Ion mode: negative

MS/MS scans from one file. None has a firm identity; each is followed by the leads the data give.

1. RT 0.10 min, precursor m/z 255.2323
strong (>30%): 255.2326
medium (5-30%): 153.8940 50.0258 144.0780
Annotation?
Tentative composition C16H31O2-.

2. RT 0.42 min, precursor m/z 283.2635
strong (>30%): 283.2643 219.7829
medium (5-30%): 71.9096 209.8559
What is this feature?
Tentative composition C18H35O2-.

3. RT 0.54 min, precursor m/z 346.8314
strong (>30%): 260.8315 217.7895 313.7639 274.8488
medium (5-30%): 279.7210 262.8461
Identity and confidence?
Likely inorganic or metal-containing ion.

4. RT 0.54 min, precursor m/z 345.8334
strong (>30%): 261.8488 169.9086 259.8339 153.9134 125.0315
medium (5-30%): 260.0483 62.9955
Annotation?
Likely inorganic or metal-containing ion.

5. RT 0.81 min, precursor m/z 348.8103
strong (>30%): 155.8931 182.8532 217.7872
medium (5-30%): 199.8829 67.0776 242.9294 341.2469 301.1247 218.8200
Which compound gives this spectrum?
Likely inorganic or metal-containing ion.

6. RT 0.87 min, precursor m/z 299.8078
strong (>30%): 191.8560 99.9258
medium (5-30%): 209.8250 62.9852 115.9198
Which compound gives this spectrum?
Likely inorganic or metal-containing ion.

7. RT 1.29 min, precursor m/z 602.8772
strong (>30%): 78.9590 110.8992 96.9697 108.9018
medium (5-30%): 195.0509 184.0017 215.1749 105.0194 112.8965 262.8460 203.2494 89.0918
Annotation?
Likely inorganic or metal-containing ion.

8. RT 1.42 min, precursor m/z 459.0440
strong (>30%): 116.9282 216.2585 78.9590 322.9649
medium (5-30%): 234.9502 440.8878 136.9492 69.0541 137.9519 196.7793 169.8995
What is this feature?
Likely inorganic or metal-containing ion.

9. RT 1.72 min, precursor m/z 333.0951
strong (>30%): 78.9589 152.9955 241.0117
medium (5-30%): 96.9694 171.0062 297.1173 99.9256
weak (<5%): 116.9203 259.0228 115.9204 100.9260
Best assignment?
Tentative formulas, best first: C10H22O10P- 0.84. Assuming C10H22O10P-: fragment formulas: 171.0062 C3H8O6P-, 152.9955 C3H6O5P-, 96.9694 H2O4P-, 78.9589 O3P-. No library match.

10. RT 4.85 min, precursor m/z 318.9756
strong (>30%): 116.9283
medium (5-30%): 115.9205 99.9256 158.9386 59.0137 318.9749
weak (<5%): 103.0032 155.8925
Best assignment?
Likely inorganic or metal-containing ion.

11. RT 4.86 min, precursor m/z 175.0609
strong (>30%): 115.0398 [C5H7O3- loss of C2H4O2] 59.0138 [C2H3O2- loss of C5H8O3] 113.0606 [C6H9O2- loss of CH2O3] 99.9254 175.0609 [precursor]
medium (5-30%): 146.9609 133.0507 [C5H9O4- loss of C2H2O] 116.9284 131.0713 [C6H11O3- loss of CO2] 73.0294 [C3H5O2- loss of C4H6O3] 85.0658 [C5H9O- loss of C2H2O4] 157.0507 [C7H9O4- loss of H2O] 144.8970 118.9663 85.0296 [C4H5O2- loss of C3H6O3] 87.0447 [C4H7O2- loss of C3H4O3] 147.0441
Which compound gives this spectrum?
Tentative composition C7H11O5-. The call may need more than this one scan.

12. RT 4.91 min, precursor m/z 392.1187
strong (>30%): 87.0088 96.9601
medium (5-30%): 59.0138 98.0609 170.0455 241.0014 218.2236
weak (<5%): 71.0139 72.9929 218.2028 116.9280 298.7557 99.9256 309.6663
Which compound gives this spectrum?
Small ions: 170.0455 C7H8NO4-, 98.0609 C5H8NO-, 87.0088 C3H3O3-, 59.0138 C2H3O2-. No confident formula. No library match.

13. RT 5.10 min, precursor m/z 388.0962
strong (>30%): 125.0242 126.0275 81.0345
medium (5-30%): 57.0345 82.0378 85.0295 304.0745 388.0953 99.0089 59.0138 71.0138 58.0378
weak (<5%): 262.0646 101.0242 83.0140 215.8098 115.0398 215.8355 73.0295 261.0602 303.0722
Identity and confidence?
Likely formula C16H20O11 ([M-H]-, ion C16H19O11-). What was isolated is the M+1 isotope of that ion.

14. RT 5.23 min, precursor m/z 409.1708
strong (>30%): 96.9600 89.0244 [C3H5O3-] 71.0138 [C3H3O2-] 241.0017 59.0138 [C2H3O2-] 149.0453 [C5H9O5-]
medium (5-30%): 101.0245 [C4H5O3-] 85.0294 [C4H5O2-] 73.0294 [C3H5O2-] 99.0088 [C4H3O3-] 363.1660 [C16H27O9- loss of CH2O2] 115.9208 113.0244 [C5H5O3-] 191.0557 [C7H11O6-] 217.2696 131.0347 [C5H7O4-] 409.1720 [precursor] 161.0451 [C6H9O5-] 138.9708 99.9259 161.0241 [C9H5O3-] 119.0349 [C4H7O4-] 116.9283 125.0243 [C6H5O3-] 115.0765 [C6H11O2-]
weak (<5%): 167.0343 [C8H7O4-] 201.1117 341.0885
Best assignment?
Tentative composition C17H29O11-.

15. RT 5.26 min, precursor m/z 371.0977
strong (>30%): 209.0469 191.0353 [C10H7O4- loss of C6H12O6]
medium (5-30%): 251.0557 [C12H11O6- loss of C4H8O4] 85.0295 [C4H5O2-] 147.0451 [C9H7O2-] 371.0979 [precursor] 72.9931 [C2HO3-] 123.0451 [C7H7O2-] 165.0554 [C9H9O3-] 281.0662 [C13H13O7- loss of C3H6O3] 193.0503 [C10H9O4- loss of C6H10O6] 134.0372 167.0348 [C8H7O4-] 119.0502 [C8H7O-]
weak (<5%): 135.0452 [C8H7O2-] 59.0138 [C2H3O2-] 71.0138 [C3H3O2-] 163.0399 [C9H7O3-] 81.0346 [C5H5O-] 83.0139
What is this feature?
Likely formula C16H20O10 ([M-H]-, ion C16H19O10-).
